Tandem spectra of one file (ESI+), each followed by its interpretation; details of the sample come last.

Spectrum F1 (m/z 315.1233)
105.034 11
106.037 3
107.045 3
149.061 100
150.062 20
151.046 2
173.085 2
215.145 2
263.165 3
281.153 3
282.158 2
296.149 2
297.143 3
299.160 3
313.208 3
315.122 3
[M+H]+ of C18H18O5, probably Diethylene glycol dibenzoate, O=C(OCCOCCOC(=O)c1ccccc1)c1ccccc1. tR 3.2 min.
Peak assignments: 315.122 = C18H19O5+ (precursor); 149.061 = C9H9O2+ (*CCOC(=O)c1ccccc1); 105.034 = C7H5O+ benzoyl
Candidates for C18H18O5 [M+H]+, with the chance of each: Diethylene glycol dibenzoate, O=C(OCCOCCOC(=O)c1ccccc1)c1ccccc1: 85%; something else: 15%

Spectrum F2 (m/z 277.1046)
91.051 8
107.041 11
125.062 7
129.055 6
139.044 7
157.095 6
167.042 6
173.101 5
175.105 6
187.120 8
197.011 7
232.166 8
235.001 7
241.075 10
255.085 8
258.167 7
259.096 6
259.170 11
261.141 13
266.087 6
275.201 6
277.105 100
Composition C13H18NaO5+; not identified further. Another ion of the same compound would help confirm this. tR 3.5 min.

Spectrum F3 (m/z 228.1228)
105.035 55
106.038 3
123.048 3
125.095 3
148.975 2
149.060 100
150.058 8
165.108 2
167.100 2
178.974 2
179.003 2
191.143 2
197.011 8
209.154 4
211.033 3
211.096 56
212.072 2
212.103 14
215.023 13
[M+NH4]+ of C11H14O4, probably 2-(2-Hydroxyethoxy)ethyl benzoate, O=C(OCCOCCO)c1ccccc1. tR 3.3 min.
Peak assignments: 211.096 = C11H15O4+ (NH3 lost); 149.060 = C9H9O2+ (*CCOC(=O)c1ccccc1); 105.035 = C7H5O+ benzoyl
Candidates for C11H14O4 [M+NH4]+, with the chance of each: 2-(2-Hydroxyethoxy)ethyl benzoate, O=C(OCCOCCO)c1ccccc1: 74%; something else: 26%

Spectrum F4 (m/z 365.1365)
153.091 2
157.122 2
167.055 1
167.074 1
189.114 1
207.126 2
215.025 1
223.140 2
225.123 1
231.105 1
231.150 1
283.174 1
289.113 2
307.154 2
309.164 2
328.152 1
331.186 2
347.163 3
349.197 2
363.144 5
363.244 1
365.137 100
Tentative composition C20H22NaO5+. Another ion of the same compound would help confirm this. tR 3.2 min.

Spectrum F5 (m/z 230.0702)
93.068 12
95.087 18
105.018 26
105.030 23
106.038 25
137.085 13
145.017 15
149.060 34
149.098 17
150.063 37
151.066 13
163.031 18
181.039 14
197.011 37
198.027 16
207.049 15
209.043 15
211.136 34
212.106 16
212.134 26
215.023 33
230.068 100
Fragments with one fitting formula: 95.087 C7H11+. tR 3.3 min.

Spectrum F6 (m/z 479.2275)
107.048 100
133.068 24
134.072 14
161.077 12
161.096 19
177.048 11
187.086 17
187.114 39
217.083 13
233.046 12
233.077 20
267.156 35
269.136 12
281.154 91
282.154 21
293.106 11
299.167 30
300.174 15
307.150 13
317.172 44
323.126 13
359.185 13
Tentative composition C25H35O9+. tR 3.2 min.
Peak assignments: 359.185 = C21H27O5+; 317.172 = C19H25O4+; 299.167 = C19H23O3+; 281.154 = C19H21O2+; 269.136 = C14H21O5+; 233.046 = C12H9O5+; 187.114 = C13H15O+; 161.096 = C11H13O+; 107.048 = C7H7O+
Candidates for C25H34O9 [M+H]+, with the chance of each: OCC1OC(OC(CCc2ccc(O)cc2)CC(O)CCc2ccc(O)cc2)C(O)C(O)C1O: 38%; OCC1OC(OC(CCc2ccc(O)cc2)C(O)CCCc2ccc(O)cc2)C(O)C(O)C1O: 6%; something else: 56%

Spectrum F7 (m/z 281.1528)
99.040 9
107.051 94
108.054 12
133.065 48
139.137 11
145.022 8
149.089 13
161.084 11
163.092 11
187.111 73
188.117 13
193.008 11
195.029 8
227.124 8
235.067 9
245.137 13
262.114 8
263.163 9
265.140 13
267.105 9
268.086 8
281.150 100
Tentative composition C19H21O2+. tR 3.2 min.
Peak assignments: 281.150 = C19H21O2+ (precursor); 187.111 = C13H15O+ (C6H6O lost); 133.065 = C9H9O+; 107.051 = C7H7O+

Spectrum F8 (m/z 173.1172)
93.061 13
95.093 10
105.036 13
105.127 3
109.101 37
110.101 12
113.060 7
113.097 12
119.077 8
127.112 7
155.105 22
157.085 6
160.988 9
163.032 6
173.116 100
C9H17O3+; most likely C9H16O3 as [M+H]+. No structure assigned. tR 3.3 min.
Peak assignments: 173.116 = C9H17O3+ (precursor); 157.085 = C8H13O3+ (CH4 lost); 155.105 = C9H15O2+ (H2O lost); 127.112 = C8H15O+ (CH2O2 lost); 113.097 = C7H13O+ (C2H4O2 lost); 113.060 = C6H9O2+ (C3H8O lost); 109.101 = C8H13+ (CH2O2 + H2O lost)

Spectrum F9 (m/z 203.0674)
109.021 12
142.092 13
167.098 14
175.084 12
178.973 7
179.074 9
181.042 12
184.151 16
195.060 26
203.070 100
Composition C10H12NaO3+; not identified further. Another ion of the same compound would help confirm this. tR 3.4 min.

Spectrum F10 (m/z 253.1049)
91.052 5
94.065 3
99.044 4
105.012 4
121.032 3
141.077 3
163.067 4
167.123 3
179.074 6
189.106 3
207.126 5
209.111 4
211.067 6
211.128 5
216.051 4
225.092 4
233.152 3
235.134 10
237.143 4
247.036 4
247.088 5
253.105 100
Tentative composition C11H18NaO5+. Another ion of the same compound would help confirm this. tR 3.4 min.

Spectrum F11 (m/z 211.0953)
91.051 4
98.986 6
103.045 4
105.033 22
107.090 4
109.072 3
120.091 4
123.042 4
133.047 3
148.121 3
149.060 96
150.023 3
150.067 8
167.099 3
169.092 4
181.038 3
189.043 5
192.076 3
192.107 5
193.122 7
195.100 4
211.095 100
C11H15O4+; most likely C11H14O4 as [M+H]+. No structure assigned. tR 3.2 min.
Peak assignments: 211.095 = C11H15O4+ (precursor); 149.060 = C9H9O2+ (C2H6O2 lost); 105.033 = C7H5O+
Candidates for C11H14O4 [M+H]+, with the chance of each: 2-(2-Hydroxyethoxy)ethyl benzoate, O=C(OCCOCCO)c1ccccc1: 8%; 3-(2,3-dihydro-1,4-benzodioxin-6-yl)propane-1,1-diol, OC(O)CCc1ccc2c(c1)OCCO2: 3%; something else: 89%

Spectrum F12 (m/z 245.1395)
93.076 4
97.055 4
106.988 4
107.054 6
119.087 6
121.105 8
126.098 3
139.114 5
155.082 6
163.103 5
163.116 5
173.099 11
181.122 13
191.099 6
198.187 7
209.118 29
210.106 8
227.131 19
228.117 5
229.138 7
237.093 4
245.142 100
Mass differences fit H2O to 227.131, 2 H2O to 209.118. tR 3.2 min.

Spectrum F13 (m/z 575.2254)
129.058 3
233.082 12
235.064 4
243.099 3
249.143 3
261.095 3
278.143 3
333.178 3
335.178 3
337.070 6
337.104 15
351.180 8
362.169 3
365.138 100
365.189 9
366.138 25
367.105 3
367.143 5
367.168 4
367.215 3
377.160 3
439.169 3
C31H36NaO9+; most likely C31H36O9 as [M+Na]+. No structure assigned. A better scan would help confirm this. tR 3.4 min.
Peak assignments: 233.082 = C13H13O4+

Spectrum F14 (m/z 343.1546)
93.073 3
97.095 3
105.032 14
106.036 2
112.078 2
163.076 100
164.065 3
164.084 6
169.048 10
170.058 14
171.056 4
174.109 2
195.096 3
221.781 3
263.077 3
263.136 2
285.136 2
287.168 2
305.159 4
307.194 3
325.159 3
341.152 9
Tentatively Di(propylene glycol) dibenzoate, CC(COCC(C)OC(=O)c1ccccc1)OC(=O)c1ccccc1 (C20H22O5, [M+H]+). tR 3.2 min.
Peak assignments: 169.048 = C8H9O4+; 163.076 = C10H11O2+; 105.032 = C7H5O+
Candidates for C20H22O5 [M+H]+, with the chance of each: Di(propylene glycol) dibenzoate, CC(COCC(C)OC(=O)c1ccccc1)OC(=O)c1ccccc1: 54%; 2-(2-benzoyloxypropoxy)propyl benzoate, CC(COC(=O)c1ccccc1)OCC(C)OC(=O)c1ccccc1: 5%; something else: 41%

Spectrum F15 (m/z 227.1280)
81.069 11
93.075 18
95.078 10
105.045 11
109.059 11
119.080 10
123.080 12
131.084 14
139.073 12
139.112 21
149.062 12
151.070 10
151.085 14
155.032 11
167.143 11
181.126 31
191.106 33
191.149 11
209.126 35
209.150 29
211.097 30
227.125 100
Mass differences fit 2 H2O to 191.106, C6H10O4 to 81.069. tR 3.2 min.

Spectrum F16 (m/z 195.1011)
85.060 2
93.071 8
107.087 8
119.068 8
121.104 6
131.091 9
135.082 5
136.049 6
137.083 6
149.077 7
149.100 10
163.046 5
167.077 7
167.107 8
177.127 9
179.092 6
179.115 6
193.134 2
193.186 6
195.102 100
Tentative composition C11H15O3+. tR 3.2 min.

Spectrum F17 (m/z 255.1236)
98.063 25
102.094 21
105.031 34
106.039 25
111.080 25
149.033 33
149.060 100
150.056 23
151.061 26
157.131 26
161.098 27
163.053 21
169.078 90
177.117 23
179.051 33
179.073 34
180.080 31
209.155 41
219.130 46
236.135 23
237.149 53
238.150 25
Tentative composition C13H19O5+. A better scan would help confirm this. Some main peaks are unassigned, so the spectrum may be mixed. tR 3.5 min.

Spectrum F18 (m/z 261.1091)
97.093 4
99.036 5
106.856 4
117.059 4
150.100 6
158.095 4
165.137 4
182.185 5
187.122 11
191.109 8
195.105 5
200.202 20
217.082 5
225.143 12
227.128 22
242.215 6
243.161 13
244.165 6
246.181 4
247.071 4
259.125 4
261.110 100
Tentative composition C13H18NaO4+. Another ion of the same compound would help confirm this. tR 3.3 min.

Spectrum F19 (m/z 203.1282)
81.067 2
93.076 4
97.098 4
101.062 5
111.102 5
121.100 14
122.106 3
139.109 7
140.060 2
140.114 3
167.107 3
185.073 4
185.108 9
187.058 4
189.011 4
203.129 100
Composition C10H19O4+; not identified further. A better scan would help confirm this. tR 3.5 min.

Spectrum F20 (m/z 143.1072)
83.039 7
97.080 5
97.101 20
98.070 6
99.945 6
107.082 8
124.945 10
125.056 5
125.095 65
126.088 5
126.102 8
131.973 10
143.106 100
C8H15O2+; most likely C8H14O2 as [M+H]+. No structure assigned. A better scan would help confirm this. tR 3.4 min.
Peak assignments: 143.106 = C8H15O2+ (precursor); 125.095 = C8H13O+ (H2O lost); 97.101 = C7H13+ (CH2O2 lost)
Candidates for C8H14O2 [M+H]+, with the chance of each: gamma-Octanolactone, CCCCC1CCC(=O)O1: 9%; 3,6-Octanedione, CCC(=O)CCC(=O)CC: 4%; 6-methylheptane-2,5-dione, CC(=O)CCC(=O)C(C)C: 3%; 3-methylheptane-2,6-dione, CC(=O)CCC(C)C(C)=O: 3%; 2,5-Octanedione, CCCC(=O)CCC(C)=O: 3%; something else: 78%

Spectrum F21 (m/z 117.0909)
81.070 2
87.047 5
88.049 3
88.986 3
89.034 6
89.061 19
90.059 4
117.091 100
Composition C6H13O2+; not identified further. A better scan would help confirm this. tR 3.4 min.

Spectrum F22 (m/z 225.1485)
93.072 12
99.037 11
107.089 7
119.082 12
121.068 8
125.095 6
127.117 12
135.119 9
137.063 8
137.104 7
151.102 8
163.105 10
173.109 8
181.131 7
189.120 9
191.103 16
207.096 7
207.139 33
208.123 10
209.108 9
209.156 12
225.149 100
Tentative composition C13H21O3+. tR 3.2 min.

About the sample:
Species: Homo sapiens
MS platform: maXis
Method: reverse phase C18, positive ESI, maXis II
Material: skin swab
Clinical group: deceased
Extract: 80% methanol
Treatment: decomposition of donor body outdoors
Data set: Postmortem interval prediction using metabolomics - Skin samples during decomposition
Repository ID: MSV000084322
